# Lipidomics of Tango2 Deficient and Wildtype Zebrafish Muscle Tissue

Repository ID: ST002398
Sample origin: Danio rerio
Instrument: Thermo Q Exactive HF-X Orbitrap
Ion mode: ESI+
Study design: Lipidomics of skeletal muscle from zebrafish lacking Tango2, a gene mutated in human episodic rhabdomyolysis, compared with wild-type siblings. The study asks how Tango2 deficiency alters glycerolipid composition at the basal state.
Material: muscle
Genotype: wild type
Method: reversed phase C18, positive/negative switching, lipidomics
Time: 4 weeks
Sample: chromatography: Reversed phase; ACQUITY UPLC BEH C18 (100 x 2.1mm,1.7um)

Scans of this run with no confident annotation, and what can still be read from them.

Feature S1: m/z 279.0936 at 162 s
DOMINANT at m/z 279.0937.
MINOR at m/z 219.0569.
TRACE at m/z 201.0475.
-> Losses from the precursor: C6H6 to 201.0475. The ion is C18H16OP+. The spectrum may be mixed.

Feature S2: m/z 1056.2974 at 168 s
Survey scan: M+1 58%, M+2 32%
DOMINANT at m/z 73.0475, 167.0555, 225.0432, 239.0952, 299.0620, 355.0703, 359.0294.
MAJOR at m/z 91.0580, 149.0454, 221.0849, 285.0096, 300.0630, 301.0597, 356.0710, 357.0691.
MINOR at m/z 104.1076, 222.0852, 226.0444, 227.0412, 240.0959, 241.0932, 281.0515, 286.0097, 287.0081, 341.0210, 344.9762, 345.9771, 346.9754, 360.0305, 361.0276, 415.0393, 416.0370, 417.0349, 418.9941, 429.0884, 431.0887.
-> Small ions: 149.0454 C5H9O5+, 104.1076 C5H14NO+. No formula scored well. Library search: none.

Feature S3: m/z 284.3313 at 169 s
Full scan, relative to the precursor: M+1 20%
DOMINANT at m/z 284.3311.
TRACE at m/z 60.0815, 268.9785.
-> [M]+ of C19H42N; probably cetrimonium, CCCCCCCCCCCCCCCC[N+](C)(C)C or a near isomer. Class: Organonitrogen compounds.
Possible structures for C19H42N [M]+ (probability): cetrimonium, CCCCCCCCCCCCCCCC[N+](C)(C)C 0.86; trimethyl(4,8,12-trimethyltridecyl)azanium, CC(C)CCCC(C)CCCC(C)CCC[N+](C)(C)C 0.05; other 0.09

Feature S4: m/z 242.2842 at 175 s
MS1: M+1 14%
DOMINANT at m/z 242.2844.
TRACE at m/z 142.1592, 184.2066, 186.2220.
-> Losses from the precursor: C4H8 to 186.2220. Main product ions: 186.2220 C12H28N+, 184.2066 C12H26N+, 142.1592 C9H20N+. [M]+ of C16H36N; best candidate, uncertain: Tetrabutylammonium, CCCC[N+](CCCC)(CCCC)CCCC. Class: Organonitrogen compounds.
Possible structures for C16H36N [M]+ (probability): Tetrabutylammonium, CCCC[N+](CCCC)(CCCC)CCCC 0.54; other 0.46

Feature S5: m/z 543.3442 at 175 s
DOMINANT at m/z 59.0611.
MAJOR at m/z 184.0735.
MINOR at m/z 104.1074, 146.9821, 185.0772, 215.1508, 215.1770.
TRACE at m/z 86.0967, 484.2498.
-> Small ions: 104.1074 C5H14NO+, 59.0611 C2H7N2+. No formula scored well. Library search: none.

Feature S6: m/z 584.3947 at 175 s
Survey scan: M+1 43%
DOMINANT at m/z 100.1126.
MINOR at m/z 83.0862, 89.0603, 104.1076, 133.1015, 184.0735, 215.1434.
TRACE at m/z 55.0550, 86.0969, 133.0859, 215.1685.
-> Small ions: 133.1015 C10H13+, 104.1076 C5H14NO+, 100.1126 C6H14N+, 89.0603 C4H9O2+, 83.0862 C6H11+. Formula candidates: C35H54NO6+ (90% of fragment height). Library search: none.

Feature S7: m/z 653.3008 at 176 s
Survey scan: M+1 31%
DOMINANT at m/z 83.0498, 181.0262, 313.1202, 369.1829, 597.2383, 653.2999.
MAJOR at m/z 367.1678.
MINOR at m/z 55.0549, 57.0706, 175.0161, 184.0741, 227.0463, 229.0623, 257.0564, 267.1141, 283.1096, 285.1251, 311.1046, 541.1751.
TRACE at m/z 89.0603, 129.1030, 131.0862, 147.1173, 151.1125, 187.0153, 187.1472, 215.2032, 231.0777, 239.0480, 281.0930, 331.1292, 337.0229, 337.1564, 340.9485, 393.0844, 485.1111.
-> Peaks explained: 597.2383 C29H43O9P2+, 369.1829 C19H30O5P+. Ion formula probably C33H51O9P2+.

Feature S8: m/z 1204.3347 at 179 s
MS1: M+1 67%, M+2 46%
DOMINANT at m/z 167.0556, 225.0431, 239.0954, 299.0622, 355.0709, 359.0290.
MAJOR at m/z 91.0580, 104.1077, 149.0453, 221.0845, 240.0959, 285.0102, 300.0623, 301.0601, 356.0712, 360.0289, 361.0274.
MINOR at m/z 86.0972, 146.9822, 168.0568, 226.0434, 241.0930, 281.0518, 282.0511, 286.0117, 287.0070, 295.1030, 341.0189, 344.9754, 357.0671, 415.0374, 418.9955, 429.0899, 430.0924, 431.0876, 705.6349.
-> Small ions: 149.0453 C5H9O5+, 104.1077 C5H14NO+, 86.0972 C5H12N+. Possible markers: 104.1077 (choline). No formula scored well. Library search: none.

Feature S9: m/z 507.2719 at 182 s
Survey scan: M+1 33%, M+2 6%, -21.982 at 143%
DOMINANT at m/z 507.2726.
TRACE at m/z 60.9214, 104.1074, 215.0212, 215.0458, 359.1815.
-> The ion is C29H40NaO6+. Another ion of the same compound would help confirm this.

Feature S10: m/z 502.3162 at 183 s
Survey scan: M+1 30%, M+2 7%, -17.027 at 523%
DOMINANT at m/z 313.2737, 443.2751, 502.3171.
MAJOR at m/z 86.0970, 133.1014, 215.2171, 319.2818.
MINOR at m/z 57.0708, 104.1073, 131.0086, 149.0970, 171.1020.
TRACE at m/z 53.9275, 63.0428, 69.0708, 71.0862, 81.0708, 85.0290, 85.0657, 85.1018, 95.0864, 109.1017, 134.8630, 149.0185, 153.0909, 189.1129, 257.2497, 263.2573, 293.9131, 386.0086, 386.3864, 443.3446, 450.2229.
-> The ion is C29H44NO6+. This scan alone may not settle the call.

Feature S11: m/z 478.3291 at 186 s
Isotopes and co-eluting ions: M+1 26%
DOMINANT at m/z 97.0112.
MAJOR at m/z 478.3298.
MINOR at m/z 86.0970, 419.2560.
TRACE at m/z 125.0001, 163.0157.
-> Ion formula probably C24H49NO6P+. Another ion of the same compound would help confirm this. Much of the strong signal is not assigned to this ion.

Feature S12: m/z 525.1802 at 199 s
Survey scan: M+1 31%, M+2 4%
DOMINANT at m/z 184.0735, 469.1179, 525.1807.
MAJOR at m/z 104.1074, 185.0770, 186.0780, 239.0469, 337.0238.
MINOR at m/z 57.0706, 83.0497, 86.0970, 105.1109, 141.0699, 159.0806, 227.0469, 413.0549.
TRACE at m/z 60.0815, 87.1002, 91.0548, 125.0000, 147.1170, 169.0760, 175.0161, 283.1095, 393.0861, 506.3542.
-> Losses from the precursor: C4H8 to 469.1179. Small ions: 141.0699 C11H9+, 104.1074 C5H14NO+, 86.0970 C5H12N+, 83.0497 C5H7O+, 57.0706 C4H9+. Possible markers: 104.1074 (choline). No formula scored well. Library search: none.

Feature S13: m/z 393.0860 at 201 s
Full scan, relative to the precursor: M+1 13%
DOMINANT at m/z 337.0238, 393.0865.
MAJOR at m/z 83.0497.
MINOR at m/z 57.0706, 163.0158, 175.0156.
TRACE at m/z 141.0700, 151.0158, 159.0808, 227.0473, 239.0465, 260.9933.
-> Losses from the precursor: C4H8 to 337.0238. Small ions: 83.0497 C5H7O+, 57.0706 C4H9+. No formula scored well. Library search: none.

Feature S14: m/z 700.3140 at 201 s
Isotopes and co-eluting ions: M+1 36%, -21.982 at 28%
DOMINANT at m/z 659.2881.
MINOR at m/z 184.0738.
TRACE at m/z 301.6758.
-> Formula candidates: C40H46NO10+ (73% of fragment height). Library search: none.

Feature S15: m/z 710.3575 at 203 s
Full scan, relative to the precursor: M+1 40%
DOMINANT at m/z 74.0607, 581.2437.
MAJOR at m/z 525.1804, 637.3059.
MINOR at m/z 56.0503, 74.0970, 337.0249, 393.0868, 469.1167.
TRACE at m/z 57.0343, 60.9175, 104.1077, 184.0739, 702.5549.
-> Small ions: 74.0970 C4H12N+, 74.0607 C3H8NO+, 56.0503 C3H6N+. No formula scored well. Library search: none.

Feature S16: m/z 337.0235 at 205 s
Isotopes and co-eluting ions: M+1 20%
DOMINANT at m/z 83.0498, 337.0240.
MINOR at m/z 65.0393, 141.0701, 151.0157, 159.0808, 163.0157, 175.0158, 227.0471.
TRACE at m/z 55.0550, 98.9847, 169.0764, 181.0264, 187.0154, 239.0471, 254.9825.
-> Small ions: 83.0498 C5H7O+, 65.0393 C5H5+. No formula scored well. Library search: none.
